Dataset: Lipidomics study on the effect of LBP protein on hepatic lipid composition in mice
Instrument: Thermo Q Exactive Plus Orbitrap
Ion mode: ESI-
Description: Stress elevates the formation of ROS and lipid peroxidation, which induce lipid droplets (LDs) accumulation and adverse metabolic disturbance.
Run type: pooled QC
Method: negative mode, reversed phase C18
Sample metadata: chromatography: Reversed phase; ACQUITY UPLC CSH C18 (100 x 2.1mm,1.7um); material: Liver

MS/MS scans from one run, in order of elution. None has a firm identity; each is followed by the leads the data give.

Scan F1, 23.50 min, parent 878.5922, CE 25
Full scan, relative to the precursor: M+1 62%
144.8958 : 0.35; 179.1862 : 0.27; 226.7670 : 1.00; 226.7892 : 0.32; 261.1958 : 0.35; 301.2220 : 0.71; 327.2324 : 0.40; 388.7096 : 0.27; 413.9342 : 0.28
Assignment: Ion formula probably C49H85NO10P-. Much of the strong signal is not assigned to this ion.

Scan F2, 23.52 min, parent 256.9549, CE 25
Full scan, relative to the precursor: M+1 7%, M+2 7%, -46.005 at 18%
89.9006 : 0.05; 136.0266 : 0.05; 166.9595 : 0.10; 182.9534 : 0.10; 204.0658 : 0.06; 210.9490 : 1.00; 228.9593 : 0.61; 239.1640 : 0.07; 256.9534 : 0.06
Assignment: Reads as inorganic or metal-containing ion.

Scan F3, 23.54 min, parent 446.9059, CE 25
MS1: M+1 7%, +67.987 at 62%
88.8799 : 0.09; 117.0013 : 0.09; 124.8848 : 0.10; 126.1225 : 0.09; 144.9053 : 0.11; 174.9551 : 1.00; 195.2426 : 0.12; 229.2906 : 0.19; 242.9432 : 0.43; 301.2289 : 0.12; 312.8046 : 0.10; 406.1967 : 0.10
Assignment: Reads as inorganic or metal-containing ion. A better scan would help confirm this.

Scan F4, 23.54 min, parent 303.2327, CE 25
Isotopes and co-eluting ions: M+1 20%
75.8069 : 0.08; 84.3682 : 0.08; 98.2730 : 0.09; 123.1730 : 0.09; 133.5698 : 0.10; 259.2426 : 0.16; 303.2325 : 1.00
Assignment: Precursor loses CO2 to 259.2426. The ion is C20H31O2-. A better scan would help confirm this.

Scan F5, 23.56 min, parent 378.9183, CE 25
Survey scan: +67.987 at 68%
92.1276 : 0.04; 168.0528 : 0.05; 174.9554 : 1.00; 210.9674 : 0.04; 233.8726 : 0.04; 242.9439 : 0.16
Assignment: Reads as inorganic or metal-containing ion.

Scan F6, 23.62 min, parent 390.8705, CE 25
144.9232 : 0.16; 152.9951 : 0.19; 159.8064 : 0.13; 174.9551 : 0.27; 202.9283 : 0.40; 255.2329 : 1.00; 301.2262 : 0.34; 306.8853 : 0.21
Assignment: Reads as inorganic or metal-containing ion. The spectrum may be mixed.

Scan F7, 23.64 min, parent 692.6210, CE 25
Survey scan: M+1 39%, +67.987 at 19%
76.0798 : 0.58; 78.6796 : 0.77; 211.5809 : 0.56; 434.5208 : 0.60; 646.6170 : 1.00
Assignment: Ion formula probably C43H82NO5-. Much of the strong signal is not assigned to this ion.

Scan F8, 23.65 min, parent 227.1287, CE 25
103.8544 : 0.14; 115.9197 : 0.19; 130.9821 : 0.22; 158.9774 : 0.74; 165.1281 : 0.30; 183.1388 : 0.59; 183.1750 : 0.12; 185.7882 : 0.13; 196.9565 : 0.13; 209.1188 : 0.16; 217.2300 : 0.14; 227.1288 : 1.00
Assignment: Precursor loses CO2 to 183.1388. The ion is C12H19O4-. The spectrum may be mixed.

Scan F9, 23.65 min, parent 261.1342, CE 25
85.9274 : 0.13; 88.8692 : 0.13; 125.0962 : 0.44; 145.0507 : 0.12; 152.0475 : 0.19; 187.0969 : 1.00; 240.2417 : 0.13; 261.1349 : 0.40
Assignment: Ion formula probably C12H21O6-. The spectrum may be mixed.

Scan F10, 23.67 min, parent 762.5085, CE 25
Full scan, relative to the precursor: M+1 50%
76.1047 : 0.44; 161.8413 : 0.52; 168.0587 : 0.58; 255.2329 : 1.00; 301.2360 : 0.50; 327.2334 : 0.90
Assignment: Probably PE 38:6, C43H74NO8P, as [M-H]-.

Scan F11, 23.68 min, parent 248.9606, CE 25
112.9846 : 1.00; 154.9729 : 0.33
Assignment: Reads as inorganic or metal-containing ion. A better scan would help confirm this. The spectrum may be mixed.

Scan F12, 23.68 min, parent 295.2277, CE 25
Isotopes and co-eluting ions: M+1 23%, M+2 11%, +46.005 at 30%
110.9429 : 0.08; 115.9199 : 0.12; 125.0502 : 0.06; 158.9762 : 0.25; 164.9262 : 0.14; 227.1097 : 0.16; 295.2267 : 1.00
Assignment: Ion formula probably C18H31O3-. This ion alone may not settle the call.

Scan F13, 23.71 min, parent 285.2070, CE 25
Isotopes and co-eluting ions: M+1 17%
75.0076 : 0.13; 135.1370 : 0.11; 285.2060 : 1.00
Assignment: Ion formula probably C16H29O4-. A better scan would help confirm this.

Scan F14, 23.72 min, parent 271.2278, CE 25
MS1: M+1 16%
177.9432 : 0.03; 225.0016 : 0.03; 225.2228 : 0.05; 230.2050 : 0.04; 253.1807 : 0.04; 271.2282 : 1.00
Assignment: Precursor loses CH2O2 to 225.2228. The ion is C16H31O3-.

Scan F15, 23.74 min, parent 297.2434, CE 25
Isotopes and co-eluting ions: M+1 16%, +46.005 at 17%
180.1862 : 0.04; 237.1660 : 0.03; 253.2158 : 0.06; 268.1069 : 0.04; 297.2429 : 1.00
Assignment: Ion formula probably C18H33O3-. A better scan would help confirm this.

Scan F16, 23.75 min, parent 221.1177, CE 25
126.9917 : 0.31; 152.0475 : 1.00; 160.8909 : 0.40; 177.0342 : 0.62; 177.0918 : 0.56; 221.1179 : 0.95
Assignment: Ion formula probably C13H17O3-. The spectrum may be mixed.
